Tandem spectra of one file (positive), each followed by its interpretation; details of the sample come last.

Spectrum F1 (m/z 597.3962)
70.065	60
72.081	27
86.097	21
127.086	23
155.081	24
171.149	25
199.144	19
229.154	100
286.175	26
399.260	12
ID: Tentative composition C29H53N6O7+. This ion alone may not settle the call. Estimated probability 0.87. Elutes at 198 s.
Peak assignments: 70.065 = C4H8N+; 72.081 = C4H10N+; 86.097 = C5H12N+; 127.086 = C6H11N2O+; 155.081 = C7H11N2O2+; 171.149 = C9H19N2O+; 199.144 = C10H19N2O2+; 229.154 = C11H21N2O3+; 286.175 = C13H24N3O4+; 399.260 = C19H35N4O5+

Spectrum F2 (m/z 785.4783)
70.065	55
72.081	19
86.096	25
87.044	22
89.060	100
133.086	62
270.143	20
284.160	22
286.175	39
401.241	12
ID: Small ions: 133.086 C6H13O3+, 89.060 C4H9O2+, 87.044 C4H7O2+, 86.096 C5H12N+, 72.081 C4H10N+, 70.065 C4H8N+. No formula scored well. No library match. Elutes at 199 s.

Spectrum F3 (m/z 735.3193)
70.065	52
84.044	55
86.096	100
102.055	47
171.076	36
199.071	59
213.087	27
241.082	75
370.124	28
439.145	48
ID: Likely formula C33H46N6O13 ([M+H]+, ion C33H47N6O13+). Likely class: Polypeptides. Estimated probability 0.88. Elutes at 204 s.
Peak assignments: 70.065 = C4H8N+; 84.044 = C4H6NO+; 86.096 = C5H12N+; 102.055 = C4H8NO2+; 171.076 = C7H11N2O3+; 199.071 = C8H11N2O4+; 213.087 = C9H13N2O4+; 241.082 = C10H13N2O5+
Ranked candidates for C33H46N6O13 [M+H]+: CC(C)CC(NC(=O)C(CO)NC(=O)C(CCC(=O)O)NC(=O)C(CCC(=O)O)NC(=O)C1CCC(=O)N1)C(=O)NC(Cc1ccccc1)C(=O)O (in silico): 15%; something else: 85%

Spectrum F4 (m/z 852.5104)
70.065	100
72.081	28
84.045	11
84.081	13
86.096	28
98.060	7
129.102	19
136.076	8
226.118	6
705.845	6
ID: Small ions: 129.102 C6H13N2O+, 86.096 C5H12N+, 84.081 C5H10N+, 84.045 C4H6NO+, 72.081 C4H10N+, 70.065 C4H8N+. No formula scored well. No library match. Elutes at 231 s.

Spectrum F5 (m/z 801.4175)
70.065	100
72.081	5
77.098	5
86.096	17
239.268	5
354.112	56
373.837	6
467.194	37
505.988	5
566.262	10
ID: Small ions: 86.096 C5H12N+, 72.081 C4H10N+, 70.065 C4H8N+. No formula scored well. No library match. Elutes at 256 s.

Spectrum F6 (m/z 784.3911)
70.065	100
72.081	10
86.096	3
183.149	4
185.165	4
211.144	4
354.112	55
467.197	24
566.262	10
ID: Small ions: 72.081 C4H10N+, 70.065 C4H8N+. No formula scored well. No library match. Elutes at 257 s.

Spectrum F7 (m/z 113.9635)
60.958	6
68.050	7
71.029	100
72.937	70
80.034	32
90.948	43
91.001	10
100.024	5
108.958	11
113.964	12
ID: Reads as iron adduct ion (FeC2H4NO+). A better scan would help confirm this. Estimated probability 0.95. Elutes at 262 s.

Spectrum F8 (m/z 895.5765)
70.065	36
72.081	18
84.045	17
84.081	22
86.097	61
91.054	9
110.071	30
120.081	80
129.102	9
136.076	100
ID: Small ions: 136.076 C8H10NO+, 120.081 C8H10N+, 110.071 C5H8N3+, 91.054 C7H7+, 86.097 C5H12N+, 84.081 C5H10N+, 84.045 C4H6NO+, 72.081 C4H10N+, 70.065 C4H8N+. No formula scored well. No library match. Elutes at 263 s.

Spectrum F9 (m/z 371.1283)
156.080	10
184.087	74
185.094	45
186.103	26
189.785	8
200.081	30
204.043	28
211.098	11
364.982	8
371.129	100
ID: Small ions: 156.080 C11H10N+. No formula scored well. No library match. Elutes at 266 s.

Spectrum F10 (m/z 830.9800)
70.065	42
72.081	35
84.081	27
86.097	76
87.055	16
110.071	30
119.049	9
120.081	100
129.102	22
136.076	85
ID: Small ions: 120.081 C8H10N+, 87.055 C3H7N2O+, 86.097 C5H12N+, 84.081 C5H10N+, 72.081 C4H10N+, 70.065 C4H8N+. No formula scored well. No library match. Elutes at 267 s.

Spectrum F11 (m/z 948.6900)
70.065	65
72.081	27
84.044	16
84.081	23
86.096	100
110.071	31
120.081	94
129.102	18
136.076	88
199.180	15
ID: Small ions: 136.076 C8H10NO+, 120.081 C8H10N+, 86.096 C5H12N+, 84.081 C5H10N+, 84.044 C4H6NO+, 72.081 C4H10N+, 70.065 C4H8N+. No formula scored well. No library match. Elutes at 268 s.

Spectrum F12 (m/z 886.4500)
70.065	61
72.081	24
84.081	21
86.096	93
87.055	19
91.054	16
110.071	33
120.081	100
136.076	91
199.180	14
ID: Small ions: 120.081 C8H10N+, 91.054 C7H7+, 87.055 C3H7N2O+, 86.096 C5H12N+, 84.081 C5H10N+, 72.081 C4H10N+, 70.065 C4H8N+. No formula scored well. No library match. Elutes at 269 s.

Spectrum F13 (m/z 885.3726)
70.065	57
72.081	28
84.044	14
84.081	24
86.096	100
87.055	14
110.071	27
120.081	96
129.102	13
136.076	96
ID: Small ions: 120.081 C8H10N+, 110.071 C5H8N3+, 87.055 C3H7N2O+, 86.096 C5H12N+, 84.081 C5H10N+, 84.044 C4H6NO+, 72.081 C4H10N+, 70.065 C4H8N+. No formula scored well. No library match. Elutes at 271 s.

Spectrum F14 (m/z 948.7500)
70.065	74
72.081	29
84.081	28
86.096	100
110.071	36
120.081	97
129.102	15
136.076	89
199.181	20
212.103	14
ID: Small ions: 120.081 C8H10N+, 110.071 C5H8N3+, 86.096 C5H12N+, 84.081 C5H10N+, 72.081 C4H10N+, 70.065 C4H8N+. No formula scored well. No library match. Elutes at 275 s.

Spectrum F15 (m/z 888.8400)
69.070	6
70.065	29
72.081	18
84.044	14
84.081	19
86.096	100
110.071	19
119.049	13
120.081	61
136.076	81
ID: Small ions: 120.081 C8H10N+, 86.096 C5H12N+, 84.081 C5H10N+, 84.044 C4H6NO+, 72.081 C4H10N+, 70.065 C4H8N+, 69.070 C5H9+. No formula scored well. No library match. Elutes at 276 s.

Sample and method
Source: Homo sapiens
Mass spectrometer: Q Exactive
Preparation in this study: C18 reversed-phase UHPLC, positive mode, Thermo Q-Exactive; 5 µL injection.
Sample metadata: method: C18 reversed-phase, positive mode, Q Exactive; time: waking
Project: SEED - - part 1 Jan 2018
Tags: SEED, Human
